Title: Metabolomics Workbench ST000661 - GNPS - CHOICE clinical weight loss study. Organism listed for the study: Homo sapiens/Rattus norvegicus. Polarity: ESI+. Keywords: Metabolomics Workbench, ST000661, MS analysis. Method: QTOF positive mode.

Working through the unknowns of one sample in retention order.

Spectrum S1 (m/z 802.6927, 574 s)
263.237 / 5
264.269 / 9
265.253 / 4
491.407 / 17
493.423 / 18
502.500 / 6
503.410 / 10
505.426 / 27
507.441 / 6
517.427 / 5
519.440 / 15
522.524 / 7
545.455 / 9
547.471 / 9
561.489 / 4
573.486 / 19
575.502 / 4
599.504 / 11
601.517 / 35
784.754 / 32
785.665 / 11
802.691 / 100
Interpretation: Tentative composition C50H92NO6+. Class: Glycerolipids. Confidence 0.87.
Annotated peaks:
- 263.237 C18H31O+
- 264.269 C18H34N+
- 265.253 C18H33O+
- 502.500 C34H64NO+
- 503.410 C32H55O4+
- 505.426 C32H57O4+
- 507.441 C32H59O4+
- 517.427 C33H57O4+
- 519.440 C33H59O4+
- 522.524 C34H68NO2+
- 545.455 C35H61O4+
- 547.471 C35H63O4+
- 561.489 C36H65O4+
- 599.504 C39H67O4+
- 785.665 C50H89O6+
- 802.691 precursor

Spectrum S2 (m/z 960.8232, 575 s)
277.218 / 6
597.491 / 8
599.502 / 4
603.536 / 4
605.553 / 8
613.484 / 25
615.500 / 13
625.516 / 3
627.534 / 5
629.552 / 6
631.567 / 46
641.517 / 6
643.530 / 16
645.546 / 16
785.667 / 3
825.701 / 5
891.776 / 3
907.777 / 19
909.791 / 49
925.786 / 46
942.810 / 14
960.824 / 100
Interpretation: Tentative composition C59H110NO8+. Class: Glycerolipids. Confidence 0.87.
Annotated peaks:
- 277.218 C18H29O2+
- 599.502 C39H67O4+
- 603.536 C39H71O4+
- 605.553 C39H73O4+
- 615.500 C39H67O5+
- 627.534 C41H71O4+
- 629.552 C41H73O4+
- 631.567 C41H75O4+
- 643.530 C41H71O5+
- 645.546 C41H73O5+
- 785.667 C50H89O6+
- 907.777 C59H103O6+
- 925.786 C59H105O7+
- 942.810 C59H108NO7+
- 960.824 precursor

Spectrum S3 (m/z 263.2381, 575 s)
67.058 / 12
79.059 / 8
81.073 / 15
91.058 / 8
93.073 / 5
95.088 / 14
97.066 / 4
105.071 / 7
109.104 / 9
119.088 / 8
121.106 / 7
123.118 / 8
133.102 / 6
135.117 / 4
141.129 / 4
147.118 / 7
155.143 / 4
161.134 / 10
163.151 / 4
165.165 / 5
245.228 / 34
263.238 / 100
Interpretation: Losses from the precursor: H2O to 245.228. Fragments with one fitting formula: 165.165 C12H21+, 161.134 C12H17+, 135.117 C10H15+, 133.102 C10H13+, 123.118 C9H15+.

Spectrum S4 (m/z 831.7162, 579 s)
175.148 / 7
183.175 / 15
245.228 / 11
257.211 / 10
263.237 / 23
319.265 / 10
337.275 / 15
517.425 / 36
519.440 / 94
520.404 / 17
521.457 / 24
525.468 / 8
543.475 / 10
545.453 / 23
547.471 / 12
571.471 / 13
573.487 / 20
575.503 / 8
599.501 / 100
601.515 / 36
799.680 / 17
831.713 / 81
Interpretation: No annotation.

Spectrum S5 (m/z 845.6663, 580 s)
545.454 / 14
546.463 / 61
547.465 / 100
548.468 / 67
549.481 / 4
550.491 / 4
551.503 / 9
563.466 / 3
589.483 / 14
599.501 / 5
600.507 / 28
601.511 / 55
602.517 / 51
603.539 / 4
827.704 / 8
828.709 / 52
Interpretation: Tentative composition C53H90NaO6+. Another ion of the same compound would help confirm this.

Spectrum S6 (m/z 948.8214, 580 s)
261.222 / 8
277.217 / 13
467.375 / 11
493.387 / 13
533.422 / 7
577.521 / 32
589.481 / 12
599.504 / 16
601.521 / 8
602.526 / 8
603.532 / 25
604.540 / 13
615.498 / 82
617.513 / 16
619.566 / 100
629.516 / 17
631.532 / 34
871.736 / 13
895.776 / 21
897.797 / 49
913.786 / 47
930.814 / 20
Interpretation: Tentative composition C58H110NO8+. Confidence 0.78.
Annotated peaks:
- 261.222 C18H29O+
- 277.217 C18H29O2+
- 467.375 C28H51O5+
- 493.387 C30H53O5+
- 533.422 C33H57O5+
- 577.521 C37H69O4+
- 601.521 C39H69O4+
- 617.513 C39H69O5+
- 619.566 C40H75O4+
- 631.532 C40H71O5+
- 871.736 C55H99O7+
- 895.776 C58H103O6+
- 913.786 C58H105O7+
- 930.814 C58H108NO7+

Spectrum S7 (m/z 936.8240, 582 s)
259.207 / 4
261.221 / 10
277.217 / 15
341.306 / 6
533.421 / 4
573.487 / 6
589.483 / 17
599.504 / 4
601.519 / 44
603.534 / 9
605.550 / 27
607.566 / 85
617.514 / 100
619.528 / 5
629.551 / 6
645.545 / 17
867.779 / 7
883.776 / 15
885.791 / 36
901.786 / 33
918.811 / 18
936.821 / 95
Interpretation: Tentative composition C57H110NO8+.

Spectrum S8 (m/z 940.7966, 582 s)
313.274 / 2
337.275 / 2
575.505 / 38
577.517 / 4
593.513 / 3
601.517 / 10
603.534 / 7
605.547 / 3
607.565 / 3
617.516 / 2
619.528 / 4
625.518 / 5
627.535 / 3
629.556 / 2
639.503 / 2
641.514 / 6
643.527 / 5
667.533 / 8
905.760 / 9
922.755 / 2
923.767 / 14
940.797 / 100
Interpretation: Likely formula C59H102O7 ([M+NH4]+, ion C59H106NO7+). Confidence 0.83.
Annotated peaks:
- 313.274 C19H37O3+
- 337.275 C21H37O3+
- 575.505 C37H67O4+
- 577.517 C37H69O4+
- 593.513 C37H69O5+
- 603.534 C39H71O4+
- 607.565 C39H75O4+
- 617.516 C39H69O5+
- 619.528 C39H71O5+
- 625.518 C41H69O4+
- 627.535 C41H71O4+
- 639.503 C41H67O5+
- 641.514 C41H69O5+
- 667.533 C43H71O5+
- 905.760 C59H101O6+
- 923.767 C59H103O7+
- 940.797 precursor

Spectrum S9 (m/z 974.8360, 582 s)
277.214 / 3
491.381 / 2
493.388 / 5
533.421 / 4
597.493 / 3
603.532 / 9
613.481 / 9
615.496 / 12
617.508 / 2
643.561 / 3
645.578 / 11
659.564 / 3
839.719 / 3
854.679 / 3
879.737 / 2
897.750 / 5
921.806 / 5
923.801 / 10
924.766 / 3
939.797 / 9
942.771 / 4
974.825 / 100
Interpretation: Tentative composition C60H112NO8+.

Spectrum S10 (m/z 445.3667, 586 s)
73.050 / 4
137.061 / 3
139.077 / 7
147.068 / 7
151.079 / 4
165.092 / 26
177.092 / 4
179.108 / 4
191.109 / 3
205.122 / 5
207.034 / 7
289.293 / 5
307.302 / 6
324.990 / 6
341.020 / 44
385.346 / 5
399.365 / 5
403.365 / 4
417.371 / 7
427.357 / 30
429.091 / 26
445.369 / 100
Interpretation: Reads as siloxane background ion. Confidence 0.95.

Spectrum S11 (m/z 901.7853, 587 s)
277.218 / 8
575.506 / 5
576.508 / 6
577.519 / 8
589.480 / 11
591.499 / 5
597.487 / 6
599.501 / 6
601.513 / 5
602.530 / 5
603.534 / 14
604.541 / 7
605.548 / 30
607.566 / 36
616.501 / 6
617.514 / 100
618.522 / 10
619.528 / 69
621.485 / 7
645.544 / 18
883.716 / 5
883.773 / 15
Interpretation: Tentative composition C57H105O7+.
Annotated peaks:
- 277.218 C18H29O2+
- 575.506 C37H67O4+
- 577.519 C37H69O4+
- 591.499 C37H67O5+
- 603.534 C39H71O4+
- 607.566 C39H75O4+
- 617.514 C39H69O5+
- 618.522 C39H70O5+•
- 619.528 C39H71O5+
- 645.544 C41H73O5+
- 883.773 C57H103O6+

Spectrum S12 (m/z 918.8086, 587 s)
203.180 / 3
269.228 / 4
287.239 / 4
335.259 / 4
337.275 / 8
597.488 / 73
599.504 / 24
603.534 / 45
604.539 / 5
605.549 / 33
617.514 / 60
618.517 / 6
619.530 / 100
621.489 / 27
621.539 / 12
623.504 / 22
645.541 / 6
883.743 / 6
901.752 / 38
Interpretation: Tentative composition C57H108NO7+.
Annotated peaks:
- 287.239 C20H31O+
- 337.275 C21H37O3+
- 603.534 C39H71O4+
- 605.549 C39H73O4+
- 617.514 C39H69O5+
- 619.530 C39H71O5+

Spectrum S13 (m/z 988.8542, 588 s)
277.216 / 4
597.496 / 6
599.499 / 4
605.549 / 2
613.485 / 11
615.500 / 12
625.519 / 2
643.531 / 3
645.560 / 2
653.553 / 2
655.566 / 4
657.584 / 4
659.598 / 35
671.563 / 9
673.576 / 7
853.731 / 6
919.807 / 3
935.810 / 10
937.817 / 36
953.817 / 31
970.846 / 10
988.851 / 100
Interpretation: Tentative composition C61H114NO8+. Confidence 0.78.
Annotated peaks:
- 277.216 C18H29O2+
- 605.549 C39H73O4+
- 615.500 C39H67O5+
- 643.531 C41H71O5+
- 655.566 C43H75O4+
- 657.584 C43H77O4+
- 659.598 C43H79O4+
- 671.563 C43H75O5+
- 673.576 C43H77O5+
- 935.810 C61H107O6+
- 937.817 C60H107NO6+•
- 953.817 C61H109O7+
- 970.846 C61H112NO7+
- 988.851 precursor

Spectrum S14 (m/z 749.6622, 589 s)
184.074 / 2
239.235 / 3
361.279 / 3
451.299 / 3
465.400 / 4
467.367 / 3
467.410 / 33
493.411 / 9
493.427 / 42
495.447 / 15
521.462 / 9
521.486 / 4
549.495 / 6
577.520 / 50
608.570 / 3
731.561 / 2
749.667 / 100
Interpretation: Likely formula C47H88O6 ([M+H]+, ion C47H89O6+). Class: Glycerolipids. A better scan would help confirm this. Confidence 0.89.
Annotated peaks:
- 467.410 C29H55O4+
- 493.427 C31H57O4+
- 577.520 C37H69O4+
- 749.667 precursor

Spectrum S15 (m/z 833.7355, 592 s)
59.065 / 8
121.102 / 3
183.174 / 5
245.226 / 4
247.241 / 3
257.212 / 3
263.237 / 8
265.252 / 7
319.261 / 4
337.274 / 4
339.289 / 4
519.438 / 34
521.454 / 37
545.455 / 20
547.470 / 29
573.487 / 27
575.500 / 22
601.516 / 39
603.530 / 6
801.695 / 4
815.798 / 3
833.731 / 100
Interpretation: Fragments with one fitting formula: 121.102 C9H13+.

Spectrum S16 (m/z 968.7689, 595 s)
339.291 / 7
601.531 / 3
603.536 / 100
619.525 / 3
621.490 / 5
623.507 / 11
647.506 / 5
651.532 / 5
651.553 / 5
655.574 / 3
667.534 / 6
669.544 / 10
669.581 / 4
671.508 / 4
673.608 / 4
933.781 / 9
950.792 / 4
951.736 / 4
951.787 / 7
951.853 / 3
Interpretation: Tentative composition C63H102NO6+.
Annotated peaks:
- 339.291 C21H39O3+
- 603.536 C39H71O4+
- 621.490 C41H65O4+
- 623.507 C41H67O4+
- 647.506 C43H67O4+
- 651.553 C47H71O+
- 667.534 C43H71O5+
- 669.544 C43H73O5+

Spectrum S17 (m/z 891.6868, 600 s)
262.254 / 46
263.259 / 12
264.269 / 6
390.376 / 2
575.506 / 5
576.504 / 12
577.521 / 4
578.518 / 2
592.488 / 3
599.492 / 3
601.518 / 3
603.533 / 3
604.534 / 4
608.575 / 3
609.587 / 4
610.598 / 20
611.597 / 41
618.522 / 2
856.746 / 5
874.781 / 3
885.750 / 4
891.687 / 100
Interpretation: Tentative composition C55H96KO6+. Another ion of the same compound would help confirm this.

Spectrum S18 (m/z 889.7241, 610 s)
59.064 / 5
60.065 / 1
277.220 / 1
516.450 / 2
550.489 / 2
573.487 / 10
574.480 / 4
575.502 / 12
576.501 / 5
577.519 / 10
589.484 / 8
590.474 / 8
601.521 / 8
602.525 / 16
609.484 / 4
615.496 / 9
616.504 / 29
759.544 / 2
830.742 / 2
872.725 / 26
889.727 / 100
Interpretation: Tentative composition C56H98NaO6+.
Annotated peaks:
- 609.484 C38H66NaO4+
- 615.496 C37H68NaO5+
- 872.725 C56H97NaO5+•
- 889.727 precursor

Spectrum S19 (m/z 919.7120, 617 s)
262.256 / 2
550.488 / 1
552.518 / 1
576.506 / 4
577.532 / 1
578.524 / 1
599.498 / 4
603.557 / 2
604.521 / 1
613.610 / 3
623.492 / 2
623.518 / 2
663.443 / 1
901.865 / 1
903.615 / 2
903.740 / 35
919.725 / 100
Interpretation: Tentative composition C57H100KO6+. Another ion of the same compound would help confirm this.

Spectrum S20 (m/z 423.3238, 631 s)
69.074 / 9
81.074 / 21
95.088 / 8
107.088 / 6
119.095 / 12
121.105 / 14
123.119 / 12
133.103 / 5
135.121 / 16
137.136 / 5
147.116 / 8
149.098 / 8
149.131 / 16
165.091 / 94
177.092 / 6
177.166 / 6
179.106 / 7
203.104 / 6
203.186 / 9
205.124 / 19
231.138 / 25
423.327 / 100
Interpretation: Tentative composition C29H43O2+. A better scan would help confirm this. Confidence 0.82.
Annotated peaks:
- 147.116 C11H15+
- 165.091 C10H13O2+
- 177.092 C11H13O2+
- 205.124 C13H17O2+
- 231.138 C15H19O2+
- 423.327 precursor
Ranked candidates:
- Vatiquinone, CC(C)=CCCC(C)=CCCC(C)=CCCC(C)(O)CCC1=C(C)C(=O)C(C)=C(C)C1=O as [M+H-H2O]+ 0.18
- CC(C)=CCCC(C)=CC=CC(C)=CCCC1(C)CCc2c(C)c(O)c(C)c(C)c2O1 as [M+H]+ 0.12
- something else 0.70

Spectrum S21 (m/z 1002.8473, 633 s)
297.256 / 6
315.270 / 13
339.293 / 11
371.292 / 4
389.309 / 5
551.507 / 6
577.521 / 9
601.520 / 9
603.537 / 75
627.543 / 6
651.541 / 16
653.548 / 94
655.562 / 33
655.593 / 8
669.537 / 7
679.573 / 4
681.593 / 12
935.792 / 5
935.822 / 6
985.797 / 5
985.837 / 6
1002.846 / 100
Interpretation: Composition C65H112NO6+; not identified further.

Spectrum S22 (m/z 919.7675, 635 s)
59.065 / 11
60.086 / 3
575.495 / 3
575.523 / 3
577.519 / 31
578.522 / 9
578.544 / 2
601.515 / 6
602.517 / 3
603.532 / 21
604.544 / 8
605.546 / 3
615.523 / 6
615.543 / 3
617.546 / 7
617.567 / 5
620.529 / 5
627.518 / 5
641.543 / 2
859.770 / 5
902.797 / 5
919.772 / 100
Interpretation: Tentative composition C58H104NaO6+. A better scan would help confirm this. Confidence 0.72.
Annotated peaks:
- 575.523 C41H67O+
- 601.515 C37H70NaO4+
- 603.532 C37H72NaO4+
- 919.772 precursor
